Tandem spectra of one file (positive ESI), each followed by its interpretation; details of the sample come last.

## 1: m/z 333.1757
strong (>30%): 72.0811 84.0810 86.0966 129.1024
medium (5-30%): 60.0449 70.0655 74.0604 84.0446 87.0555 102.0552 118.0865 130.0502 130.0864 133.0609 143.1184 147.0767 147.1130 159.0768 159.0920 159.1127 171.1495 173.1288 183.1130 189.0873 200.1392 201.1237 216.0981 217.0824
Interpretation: Best ion formula, uncertain: C13H25N4O6+. Retention 0.4 min.
Annotated peaks: 60.0449 C2H6NO+; 70.0655 C4H8N+; 72.0811 C4H10N+; 74.0604 C3H8NO+; 84.0446 C4H6NO+; 84.0810 C5H10N+; 86.0966 C5H12N+; 87.0555 C3H7N2O+; 102.0552 C4H8NO2+; 118.0865 C5H12NO2+; 130.0502 C5H8NO3+; 130.0864 C6H12NO2+; 133.0609 C4H9N2O3+; 143.1184 C7H15N2O+; 147.0767 C5H11N2O3+; 147.1130 C6H15N2O2+; 159.0768 C6H11N2O3+; 159.0920 C10H11N2+; 159.1127 C7H15N2O2+; 171.1495 C9H19N2O+; 173.1288 C8H17N2O2+; 183.1130 C9H15N2O2+; 189.0873 C7H13N2O4+; 200.1392 C9H18N3O2+; 201.1237 C9H17N2O3+; 216.0981 C8H14N3O4+; 217.0824 C8H13N2O5+

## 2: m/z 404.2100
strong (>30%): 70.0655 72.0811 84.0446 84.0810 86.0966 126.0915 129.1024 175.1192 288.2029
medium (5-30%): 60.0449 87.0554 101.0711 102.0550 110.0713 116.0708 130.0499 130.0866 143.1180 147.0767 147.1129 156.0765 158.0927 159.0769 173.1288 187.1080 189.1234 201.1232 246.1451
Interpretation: Fragments with one fitting formula: 173.1288 C8H17N2O2+, 159.0769 C6H11N2O3+, 158.0927 C6H12N3O2+, 156.0765 C6H10N3O2+, 147.1129 C6H15N2O2+, 147.0767 C5H11N2O3+, 143.1180 C7H15N2O+, 130.0866 C6H12NO2+, 130.0499 C5H8NO3+, 126.0915 C7H12NO+, 116.0708 C5H10NO2+, 110.0713 C5H8N3+, 102.0550 C4H8NO2+, 101.0711 C4H9N2O+, 87.0554 C3H7N2O+, 86.0966 C5H12N+, 84.0810 C5H10N+, 84.0446 C4H6NO+, 72.0811 C4H10N+, 70.0655 C4H8N+, 60.0449 C2H6NO+. Often a marker: 110.0713 (histidine immonium), 86.0966 (leucine or isoleucine immonium), 84.0810 (lysine or pipecolate immonium); isomers are possible. Retention 0.4 min.

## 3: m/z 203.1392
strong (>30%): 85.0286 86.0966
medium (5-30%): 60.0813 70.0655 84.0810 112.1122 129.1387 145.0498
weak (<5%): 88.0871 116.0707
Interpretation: Ion C9H19N2O3+, likely [M+H]+ of C9H18N2O3; structure open. Class: Carboxylic acids and derivatives. Retention 0.4 min.
Annotated peaks: 60.0813 C3H10N+; 70.0655 C4H8N+; 84.0810 C5H10N+; 85.0286 C4H5O2+; 86.0966 C5H12N+; 112.1122 C7H14N+ (loss of C2H5NO3); 116.0707 C5H10NO2+ (loss of C4H9NO); 129.1387 C7H17N2+ (loss of C2H2O3)

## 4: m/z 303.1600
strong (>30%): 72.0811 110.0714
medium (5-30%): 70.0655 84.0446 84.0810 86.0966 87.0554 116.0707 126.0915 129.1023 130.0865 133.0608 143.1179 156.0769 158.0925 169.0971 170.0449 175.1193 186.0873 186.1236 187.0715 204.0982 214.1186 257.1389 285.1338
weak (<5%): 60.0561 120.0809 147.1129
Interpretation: Fragments with one fitting formula: 158.0925 C6H12N3O2+, 156.0769 C6H10N3O2+, 143.1179 C7H15N2O+, 130.0865 C6H12NO2+, 126.0915 C7H12NO+, 116.0707 C5H10NO2+, 110.0714 C5H8N3+, 87.0554 C3H7N2O+, 86.0966 C5H12N+, 84.0810 C5H10N+, 84.0446 C4H6NO+, 72.0811 C4H10N+, 70.0655 C4H8N+. Often a marker: 110.0714 (histidine immonium), 86.0966 (leucine or isoleucine immonium), 84.0810 (lysine or pipecolate immonium); isomers are possible. Retention 0.3 min.

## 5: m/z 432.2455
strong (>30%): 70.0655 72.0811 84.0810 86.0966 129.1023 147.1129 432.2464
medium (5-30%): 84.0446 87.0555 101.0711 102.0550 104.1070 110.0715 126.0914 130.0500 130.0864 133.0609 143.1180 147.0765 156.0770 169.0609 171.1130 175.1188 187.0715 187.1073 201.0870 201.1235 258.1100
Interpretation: Best ion formula, uncertain: C18H34N5O7+. Retention 0.3 min.
Annotated peaks: 70.0655 C4H8N+; 72.0811 C4H10N+; 84.0446 C4H6NO+; 84.0810 C5H10N+; 86.0966 C5H12N+; 87.0555 C3H7N2O+; 101.0711 C4H9N2O+; 102.0550 C4H8NO2+; 104.1070 C5H14NO+; 110.0715 C5H8N3+; 126.0914 C7H12NO+; 130.0500 C5H8NO3+; 130.0864 C6H12NO2+; 133.0609 C4H9N2O3+; 143.1180 C7H15N2O+; 147.0765 C5H11N2O3+; 147.1129 C6H15N2O2+; 156.0770 C6H10N3O2+; 169.0609 C7H9N2O3+; 171.1130 C8H15N2O2+; 175.1188 C6H15N4O2+; 187.0715 C7H11N2O4+; 187.1073 C8H15N2O3+; 201.0870 C8H13N2O4+; 201.1235 C9H17N2O3+; 258.1100 C12H18O6+•; 432.2464 C18H34N5O7+ precursor

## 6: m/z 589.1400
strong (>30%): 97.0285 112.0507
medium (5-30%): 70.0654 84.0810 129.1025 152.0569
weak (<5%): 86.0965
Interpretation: [M+H]+ of C19H25N8O12P; a weak lead is Nc1ccn(C2OC(COP(=O)(O)OC3C(CO)OC(n4cnc5c(=O)[nH]c(N)nc54)C3O)C(O)C2O)c(=O)n1 or something close to it. Retention 0.4 min.
Annotated peaks: 70.0654 C4H8N+; 84.0810 C5H10N+; 86.0965 C5H12N+; 97.0285 C5H5O2+; 112.0507 C4H6N3O+; 152.0569 C5H6N5O+
Ranked candidates for C19H25N8O12P [M+H]+: Nc1ccn(C2OC(COP(=O)(O)OC3C(CO)OC(n4cnc5c(=O)[nH]c(N)nc54)C3O)C(O)C2O)c(=O)n1, p=16%; Nc1ccn(C2OC(CO)C(OP(=O)(O)OCC3OC(n4cnc5c(=O)[nH]c(N)nc54)C(O)C3O)C2O)c(=O)n1, p=6%; N=c1ccn(C2OC(CO)C(O)C2OP(=O)(O)OCC2OC(n3cnc4c(O)nc(=N)[nH]c43)C(O)C2O)c(O)n1, p=3%; none of these, p=75%

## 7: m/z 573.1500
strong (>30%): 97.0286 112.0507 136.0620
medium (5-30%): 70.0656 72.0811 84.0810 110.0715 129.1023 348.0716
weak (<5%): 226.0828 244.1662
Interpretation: Fragments with one fitting formula: 136.0620 C5H6N5+, 112.0507 C4H6N3O+, 110.0715 C5H8N3+, 97.0286 C5H5O2+, 84.0810 C5H10N+, 72.0811 C4H10N+, 70.0656 C4H8N+. Often a marker: 136.0620 (protonated adenine), 70.0656 (proline immonium); isomers are possible. Retention 0.3 min.

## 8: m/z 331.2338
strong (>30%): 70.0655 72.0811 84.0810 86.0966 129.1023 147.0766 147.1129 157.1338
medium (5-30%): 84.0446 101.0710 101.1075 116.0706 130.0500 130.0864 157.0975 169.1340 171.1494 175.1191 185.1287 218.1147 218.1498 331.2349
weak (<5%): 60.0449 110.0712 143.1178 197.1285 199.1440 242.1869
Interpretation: [M+H]+ of C15H30N4O4; a weak lead is alanylisoleucyllysine, CCC(C)C(NC(=O)C(C)N)C(=O)NC(CCCCN)C(=O)O or something close to it. Class: Polypeptides. Retention 0.3 min.
Annotated peaks: 60.0449 C2H6NO+; 70.0655 C4H8N+; 72.0811 C4H10N+; 84.0446 C4H6NO+; 84.0810 C5H10N+; 86.0966 C5H12N+; 101.0710 C4H9N2O+; 101.1075 C5H13N2+; 110.0712 C5H8N3+; 116.0706 C5H10NO2+; 130.0500 C5H8NO3+; 130.0864 C6H12NO2+; 143.1178 C7H15N2O+; 147.0766 C5H11N2O3+; 147.1129 C6H15N2O2+; 157.0975 C7H13N2O2+; 157.1338 C8H17N2O+; 169.1340 C9H17N2O+; 171.1494 C9H19N2O+; 175.1191 C6H15N4O2+; 185.1287 C9H17N2O2+; 197.1285 C10H17N2O2+; 199.1440 C10H19N2O2+; 218.1147 C8H16N3O4+; 218.1498 C9H20N3O3+; 242.1869 C12H24N3O2+ (loss of C3H7NO2); 331.2349 C15H31N4O4+ precursor
Ranked candidates for C15H30N4O4 [M+H]+: alanylisoleucyllysine, CCC(C)C(NC(=O)C(C)N)C(=O)NC(CCCCN)C(=O)O, p=8%; alanylleucyllysine, CC(C)CC(NC(=O)C(C)N)C(=O)NC(CCCCN)C(=O)O, p=6%; none of these, p=86%

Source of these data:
Organism: Mus musculus
MS platform: Q Exactive
Preparation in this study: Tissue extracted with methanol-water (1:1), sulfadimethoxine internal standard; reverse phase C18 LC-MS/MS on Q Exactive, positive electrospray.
Sample: extract: methanol-water (1:1); material: duodenum; method: reverse phase C18, positive ESI, Q Exactive
Title: ABX 3D Mouse Plates 1-16
Tags: 3DMouse
MassIVE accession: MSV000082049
